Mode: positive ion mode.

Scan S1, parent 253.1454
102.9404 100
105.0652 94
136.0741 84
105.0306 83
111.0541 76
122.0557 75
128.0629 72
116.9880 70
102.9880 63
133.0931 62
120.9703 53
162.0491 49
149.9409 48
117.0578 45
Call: No confident match or formula. Retention 148 s.

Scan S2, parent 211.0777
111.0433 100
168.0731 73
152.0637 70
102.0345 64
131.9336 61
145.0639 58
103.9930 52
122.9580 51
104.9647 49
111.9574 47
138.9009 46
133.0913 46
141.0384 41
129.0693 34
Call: Unassigned. Retention 140 s.

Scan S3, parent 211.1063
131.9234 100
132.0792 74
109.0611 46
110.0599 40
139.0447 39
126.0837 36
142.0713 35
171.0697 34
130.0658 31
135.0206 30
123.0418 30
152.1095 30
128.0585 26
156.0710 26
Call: By mass alone: 110.0599 C6H8NO+. Retention 145 s.

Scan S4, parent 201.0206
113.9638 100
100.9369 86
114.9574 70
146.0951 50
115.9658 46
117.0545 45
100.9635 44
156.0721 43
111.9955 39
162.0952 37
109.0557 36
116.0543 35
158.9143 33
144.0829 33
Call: Not annotated. Retention 82 s.

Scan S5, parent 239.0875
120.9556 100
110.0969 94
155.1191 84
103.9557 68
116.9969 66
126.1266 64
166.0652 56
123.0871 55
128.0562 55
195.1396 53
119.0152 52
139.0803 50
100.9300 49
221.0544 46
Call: No confident match or formula. Retention 64 s.

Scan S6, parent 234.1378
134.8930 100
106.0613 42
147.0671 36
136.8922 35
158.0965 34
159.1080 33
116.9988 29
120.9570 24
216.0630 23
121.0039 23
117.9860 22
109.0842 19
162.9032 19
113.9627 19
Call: By mass alone: 158.0965 C11H12N+. Retention 53 s.

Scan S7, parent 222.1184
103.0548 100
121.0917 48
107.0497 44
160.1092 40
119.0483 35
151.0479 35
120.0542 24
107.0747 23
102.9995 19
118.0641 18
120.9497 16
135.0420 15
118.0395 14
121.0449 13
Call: No annotation. Retention 73 s.

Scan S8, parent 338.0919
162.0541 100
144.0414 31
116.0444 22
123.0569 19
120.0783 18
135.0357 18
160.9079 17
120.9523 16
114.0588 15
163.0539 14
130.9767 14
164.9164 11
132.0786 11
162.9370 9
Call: Unknown. Retention 143 s.

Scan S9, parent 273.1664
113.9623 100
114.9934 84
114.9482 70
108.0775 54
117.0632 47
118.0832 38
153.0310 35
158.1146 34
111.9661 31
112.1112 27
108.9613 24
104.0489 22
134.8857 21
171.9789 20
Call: By mass alone: 104.0489 C7H6N+. Retention 125 s.

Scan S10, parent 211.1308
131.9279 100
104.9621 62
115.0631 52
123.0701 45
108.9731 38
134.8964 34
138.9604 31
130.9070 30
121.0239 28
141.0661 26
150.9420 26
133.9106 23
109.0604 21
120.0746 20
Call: By mass alone: 141.0661 C6H9N2O2+. Retention 76 s.

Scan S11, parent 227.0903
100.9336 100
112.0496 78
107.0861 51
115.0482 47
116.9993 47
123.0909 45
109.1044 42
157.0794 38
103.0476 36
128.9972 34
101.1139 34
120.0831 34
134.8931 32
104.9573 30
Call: By mass alone: 107.0861 C8H11+. Retention 142 s.

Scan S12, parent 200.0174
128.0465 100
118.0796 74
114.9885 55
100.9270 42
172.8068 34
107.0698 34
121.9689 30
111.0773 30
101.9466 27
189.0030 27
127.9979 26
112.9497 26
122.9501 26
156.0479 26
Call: No confident match or formula. Retention 55 s.

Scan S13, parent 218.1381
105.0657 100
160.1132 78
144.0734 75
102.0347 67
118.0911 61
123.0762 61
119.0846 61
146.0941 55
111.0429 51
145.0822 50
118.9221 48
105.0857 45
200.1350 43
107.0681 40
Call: No confident match or formula. Retention 70 s.

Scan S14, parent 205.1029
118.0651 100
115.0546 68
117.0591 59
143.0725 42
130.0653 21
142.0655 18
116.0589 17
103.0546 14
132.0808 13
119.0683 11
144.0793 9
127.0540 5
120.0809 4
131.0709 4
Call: By mass alone: 127.0540 C10H7+, 115.0546 C9H7+. Retention 111 s.

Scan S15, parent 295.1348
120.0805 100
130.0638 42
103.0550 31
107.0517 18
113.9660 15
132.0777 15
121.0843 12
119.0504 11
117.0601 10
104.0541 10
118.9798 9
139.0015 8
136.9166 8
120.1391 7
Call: Unknown. Retention 139 s.

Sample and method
MS platform: 6530 QTOF/MS
Run type: blank
Project: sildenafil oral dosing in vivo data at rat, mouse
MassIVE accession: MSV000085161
